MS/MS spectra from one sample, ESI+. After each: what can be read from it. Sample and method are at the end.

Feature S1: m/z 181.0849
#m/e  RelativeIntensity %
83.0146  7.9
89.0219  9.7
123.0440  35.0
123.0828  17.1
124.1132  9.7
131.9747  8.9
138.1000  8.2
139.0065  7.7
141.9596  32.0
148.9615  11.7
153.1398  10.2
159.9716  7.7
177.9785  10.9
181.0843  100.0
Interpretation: No confident match or formula. tR 2.7 min.

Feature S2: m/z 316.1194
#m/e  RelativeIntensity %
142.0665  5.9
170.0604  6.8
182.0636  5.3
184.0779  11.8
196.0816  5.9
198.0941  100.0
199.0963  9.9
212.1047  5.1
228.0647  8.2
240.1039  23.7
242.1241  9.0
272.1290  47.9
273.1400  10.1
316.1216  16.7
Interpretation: Mass differences fit CO2 to 272.1290, C5H8O4 to 184.0779. tR 2.8 min.

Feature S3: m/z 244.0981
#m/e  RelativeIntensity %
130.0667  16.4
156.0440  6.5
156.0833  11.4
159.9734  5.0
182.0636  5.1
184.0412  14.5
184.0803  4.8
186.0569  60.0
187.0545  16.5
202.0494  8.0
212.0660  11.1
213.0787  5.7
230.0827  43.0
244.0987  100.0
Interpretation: Unassigned. tR 2.8 min.

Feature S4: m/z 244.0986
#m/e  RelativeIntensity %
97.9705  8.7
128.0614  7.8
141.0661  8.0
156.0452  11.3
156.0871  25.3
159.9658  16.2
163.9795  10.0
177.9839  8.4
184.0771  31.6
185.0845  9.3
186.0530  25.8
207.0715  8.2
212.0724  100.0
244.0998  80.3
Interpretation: Mass differences fit CH4O to 212.0724, C2H4O2 to 184.0771. tR 2.8 min.

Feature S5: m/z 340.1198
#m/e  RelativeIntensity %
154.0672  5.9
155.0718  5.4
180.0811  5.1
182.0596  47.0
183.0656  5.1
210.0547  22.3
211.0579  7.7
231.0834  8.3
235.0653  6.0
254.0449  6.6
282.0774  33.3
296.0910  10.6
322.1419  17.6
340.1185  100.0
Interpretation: Ion formula probably C19H18NO5+. tR 2.9 min.
Fragment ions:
  m/z 180.0811 C13H10N+
  m/z 182.0596 C12H8NO+
  m/z 210.0547 C13H8NO2+
  m/z 254.0449 C14H8NO4+ loss of C5H10O
  m/z 282.0774 C16H12NO4+ loss of C3H6O
  m/z 296.0910 C17H14NO4+ loss of C2H4O
  m/z 340.1185 C19H18NO5+ (precursor)

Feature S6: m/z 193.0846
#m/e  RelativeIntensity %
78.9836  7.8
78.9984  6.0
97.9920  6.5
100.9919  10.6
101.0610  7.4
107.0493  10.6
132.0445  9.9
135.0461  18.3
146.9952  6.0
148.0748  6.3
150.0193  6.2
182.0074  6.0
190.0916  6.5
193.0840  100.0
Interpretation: Ion formula probably C9H14NaO3+. Another ion of the same compound would help confirm this. tR 2.9 min.

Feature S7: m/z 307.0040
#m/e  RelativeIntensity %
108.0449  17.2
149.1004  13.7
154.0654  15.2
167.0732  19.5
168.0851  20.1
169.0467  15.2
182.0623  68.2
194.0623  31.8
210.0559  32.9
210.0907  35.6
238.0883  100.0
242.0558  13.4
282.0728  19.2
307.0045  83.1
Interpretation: The ion is C10H9ClN4NaO2S+. Another ion of the same compound would help confirm this. Much of the strong signal is not assigned to this ion. tR 3.0 min.

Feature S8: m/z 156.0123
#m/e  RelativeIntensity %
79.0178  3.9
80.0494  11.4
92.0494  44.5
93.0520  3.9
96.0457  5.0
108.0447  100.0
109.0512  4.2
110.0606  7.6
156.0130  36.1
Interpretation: [M+H-H2O]+ of C6H7NO3S, probably Sulfanilic acid, Nc1ccc(S(=O)(=O)O)cc1. tR 3.0 min.
Fragment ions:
  m/z 80.0494 C5H6N+ loss of CO2S
  m/z 92.0494 C6H6N+ loss of O2S
  m/z 108.0447 C6H6NO+ loss of OS
  m/z 156.0130 C6H6NO2S+ (precursor)
Candidates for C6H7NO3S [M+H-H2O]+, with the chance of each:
  Sulfanilic acid, Nc1ccc(S(=O)(=O)O)cc1: 0.84
  not listed: 0.16

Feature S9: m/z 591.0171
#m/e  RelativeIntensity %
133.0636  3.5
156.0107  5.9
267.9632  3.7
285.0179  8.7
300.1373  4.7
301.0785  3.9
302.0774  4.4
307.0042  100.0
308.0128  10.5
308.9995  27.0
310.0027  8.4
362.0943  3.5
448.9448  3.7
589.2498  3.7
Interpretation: The ion is C20H18Cl2N8NaO4S2+. This scan alone may not settle the call. tR 3.0 min.

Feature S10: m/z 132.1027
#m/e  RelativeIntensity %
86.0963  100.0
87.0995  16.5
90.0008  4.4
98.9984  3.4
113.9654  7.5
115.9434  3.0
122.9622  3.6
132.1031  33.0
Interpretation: Tentatively Leucine, CC(C)CC(N)C(=O)O or a related isomer (C6H13NO2, [M+H]+). Likely class: Carboxylic acids and derivatives. This scan alone may not settle the call. tR 3.0 min.
Fragment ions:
  m/z 86.0963 C5H12N+ loss of CH2O2
  m/z 132.1031 C6H14NO2+ (precursor)
Candidates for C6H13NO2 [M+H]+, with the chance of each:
  Leucine, CC(C)CC(N)C(=O)O: 0.56
  Isoleucine, CCC(C)C(N)C(=O)O: 0.06
  not listed: 0.38

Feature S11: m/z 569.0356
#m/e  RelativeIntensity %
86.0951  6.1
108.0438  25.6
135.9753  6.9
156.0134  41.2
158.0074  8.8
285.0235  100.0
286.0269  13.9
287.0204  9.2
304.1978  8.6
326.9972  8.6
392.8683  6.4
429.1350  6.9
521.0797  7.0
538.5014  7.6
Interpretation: The ion is C20H19Cl2N8O4S2+. This scan alone may not settle the call. tR 3.0 min.
Fragment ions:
  m/z 108.0438 C6H6NO+

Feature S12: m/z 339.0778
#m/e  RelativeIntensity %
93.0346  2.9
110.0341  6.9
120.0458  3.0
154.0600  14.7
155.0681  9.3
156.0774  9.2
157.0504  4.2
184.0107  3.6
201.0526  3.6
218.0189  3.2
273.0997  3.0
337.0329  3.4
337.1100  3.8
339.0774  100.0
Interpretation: C13H15N4O5S+; most likely C13H14N4O5S as [M+H]+. No structure assigned. tR 3.2 min.

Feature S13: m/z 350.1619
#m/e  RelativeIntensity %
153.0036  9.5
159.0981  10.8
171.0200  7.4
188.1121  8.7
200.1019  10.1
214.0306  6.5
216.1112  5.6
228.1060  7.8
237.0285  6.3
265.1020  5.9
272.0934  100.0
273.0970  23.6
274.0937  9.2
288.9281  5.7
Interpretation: Ion formula probably C18H24NO6+. tR 3.2 min.
Fragment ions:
  m/z 272.0934 C15H14NO4+ loss of C3H10O2
Candidates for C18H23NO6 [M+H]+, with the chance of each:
  CCOC(=O)C1(C#N)C(c2ccccc2)C(OC)(OC)C1(OC)OC: 0.38
  not listed: 0.62

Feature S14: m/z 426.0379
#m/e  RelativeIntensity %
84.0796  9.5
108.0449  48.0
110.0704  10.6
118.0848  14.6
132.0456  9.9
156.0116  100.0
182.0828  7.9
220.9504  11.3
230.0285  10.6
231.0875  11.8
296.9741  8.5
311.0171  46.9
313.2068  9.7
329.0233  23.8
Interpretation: C15H16N5O4S3+; most likely C15H15N5O4S3 as [M+H]+. No structure assigned. Likely class: Benzene and substituted derivatives. This scan alone may not settle the call. tR 3.2 min.
Fragment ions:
  m/z 108.0449 C6H6NO+
  m/z 132.0456 C8H6NO+
  m/z 156.0116 C6H6NO2S+
  m/z 230.0285 C12H8NO2S+
  m/z 231.0875 C11H11N4O2+
  m/z 296.9741 C9H5N4O4S2+
  m/z 311.0171 C12H11N2O4S2+
  m/z 329.0233 C13H15NO3S3+•
Candidates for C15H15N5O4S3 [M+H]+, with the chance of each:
  Cc1nnc(NS(=O)(=O)c2ccc(NS(=O)(=O)c3ccc(N)cc3)cc2)s1 (in silico): 0.20
  not listed: 0.80

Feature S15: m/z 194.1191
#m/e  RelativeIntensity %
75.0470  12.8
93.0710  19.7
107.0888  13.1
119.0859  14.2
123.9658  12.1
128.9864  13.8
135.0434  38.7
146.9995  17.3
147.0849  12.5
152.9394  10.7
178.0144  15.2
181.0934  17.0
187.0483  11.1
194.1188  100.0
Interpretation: Ion formula probably C11H16NO2+. This scan alone may not settle the call. tR 3.3 min.

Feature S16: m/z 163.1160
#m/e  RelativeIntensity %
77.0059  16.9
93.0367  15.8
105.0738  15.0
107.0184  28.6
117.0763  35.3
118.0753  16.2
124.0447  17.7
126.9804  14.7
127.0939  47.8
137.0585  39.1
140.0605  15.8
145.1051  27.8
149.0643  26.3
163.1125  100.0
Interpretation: Mass differences fit H2O to 145.1051, 2 H2O to 127.0939. tR 3.3 min.

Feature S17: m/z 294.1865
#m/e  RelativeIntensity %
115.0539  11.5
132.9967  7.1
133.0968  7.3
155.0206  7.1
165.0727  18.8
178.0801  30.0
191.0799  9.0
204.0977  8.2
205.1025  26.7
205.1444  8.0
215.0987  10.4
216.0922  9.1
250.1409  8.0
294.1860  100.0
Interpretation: Ion formula probably C20H24NO+. tR 3.4 min.

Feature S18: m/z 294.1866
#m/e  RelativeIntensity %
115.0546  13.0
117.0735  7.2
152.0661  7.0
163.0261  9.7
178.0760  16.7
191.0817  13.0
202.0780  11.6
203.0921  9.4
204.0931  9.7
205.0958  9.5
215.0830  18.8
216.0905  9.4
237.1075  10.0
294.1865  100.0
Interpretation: Ion formula probably C20H24NO+. tR 3.4 min.

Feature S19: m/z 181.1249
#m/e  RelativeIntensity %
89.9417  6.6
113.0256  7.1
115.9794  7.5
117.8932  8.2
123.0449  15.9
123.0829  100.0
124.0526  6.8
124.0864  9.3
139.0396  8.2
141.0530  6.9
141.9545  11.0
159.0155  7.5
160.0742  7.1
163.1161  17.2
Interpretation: No confident match or formula. tR 3.4 min.

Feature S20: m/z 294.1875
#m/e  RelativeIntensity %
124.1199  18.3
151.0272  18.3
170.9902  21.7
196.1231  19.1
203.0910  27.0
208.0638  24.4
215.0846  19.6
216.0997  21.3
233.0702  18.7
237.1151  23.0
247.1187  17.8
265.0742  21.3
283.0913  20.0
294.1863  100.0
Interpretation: Ion formula probably C20H24NO+. This scan alone may not settle the call. Much of the strong signal is not assigned to this ion. tR 3.4 min.

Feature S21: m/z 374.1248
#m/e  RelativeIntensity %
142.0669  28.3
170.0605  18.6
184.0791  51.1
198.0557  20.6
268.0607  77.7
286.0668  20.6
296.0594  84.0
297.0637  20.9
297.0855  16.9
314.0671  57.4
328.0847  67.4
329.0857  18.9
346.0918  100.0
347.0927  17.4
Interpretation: Ion formula probably C19H20NO7+. tR 3.4 min.

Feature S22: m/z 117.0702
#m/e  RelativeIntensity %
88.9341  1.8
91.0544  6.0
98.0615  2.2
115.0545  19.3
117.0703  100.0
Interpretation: The ion is C9H9+. This scan alone may not settle the call. tR 3.5 min.

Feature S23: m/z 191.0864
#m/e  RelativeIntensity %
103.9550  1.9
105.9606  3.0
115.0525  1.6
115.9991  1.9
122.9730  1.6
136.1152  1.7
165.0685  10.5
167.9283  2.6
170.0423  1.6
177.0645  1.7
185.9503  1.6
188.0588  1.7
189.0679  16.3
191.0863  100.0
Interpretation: Ion formula probably C15H11+. Possibly formed in the source. tR 3.5 min.

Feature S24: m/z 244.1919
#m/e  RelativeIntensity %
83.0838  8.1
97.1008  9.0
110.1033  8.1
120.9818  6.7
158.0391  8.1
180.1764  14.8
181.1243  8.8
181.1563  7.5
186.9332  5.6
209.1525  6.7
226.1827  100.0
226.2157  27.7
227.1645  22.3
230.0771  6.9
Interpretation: The ion is C13H26NO3+. tR 3.5 min.

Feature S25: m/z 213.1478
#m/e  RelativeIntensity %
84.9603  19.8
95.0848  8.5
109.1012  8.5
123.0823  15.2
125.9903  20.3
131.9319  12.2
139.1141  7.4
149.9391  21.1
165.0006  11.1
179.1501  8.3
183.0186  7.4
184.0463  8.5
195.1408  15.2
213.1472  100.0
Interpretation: No confident match or formula. tR 3.5 min.

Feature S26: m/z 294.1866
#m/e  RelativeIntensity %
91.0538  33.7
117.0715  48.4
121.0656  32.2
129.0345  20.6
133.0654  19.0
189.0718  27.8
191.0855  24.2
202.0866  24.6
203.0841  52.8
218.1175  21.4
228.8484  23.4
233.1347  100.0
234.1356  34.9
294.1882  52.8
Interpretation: Unknown. tR 3.5 min.

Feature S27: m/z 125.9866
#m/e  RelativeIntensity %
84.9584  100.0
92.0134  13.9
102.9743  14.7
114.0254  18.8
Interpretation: Likely inorganic or metal-containing ion. This scan alone may not settle the call. tR 3.7 min.

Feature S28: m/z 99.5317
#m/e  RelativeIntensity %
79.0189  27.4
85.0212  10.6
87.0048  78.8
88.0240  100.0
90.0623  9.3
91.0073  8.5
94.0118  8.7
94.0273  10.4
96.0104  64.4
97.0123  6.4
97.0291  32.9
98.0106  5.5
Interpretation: Not annotated. tR 3.8 min.

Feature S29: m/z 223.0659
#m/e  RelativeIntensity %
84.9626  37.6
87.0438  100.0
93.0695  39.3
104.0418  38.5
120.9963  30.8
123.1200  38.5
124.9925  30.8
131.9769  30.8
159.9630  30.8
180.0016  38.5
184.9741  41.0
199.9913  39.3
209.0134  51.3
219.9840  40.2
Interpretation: No confident match or formula. tR 3.8 min.

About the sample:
MS platform: maXis
Preparation in this study: Stool extracted with 90% ethanol, diluted 2x, injected in 50% methanol; C18 reversed-phase UHPLC, Bruker maXis Impact QTOF, positive mode LC-MS/MS.
Run type: pooled QC
Project: CMI - UVA Fecal Metabolomics Rotavirus Dataset
Accession: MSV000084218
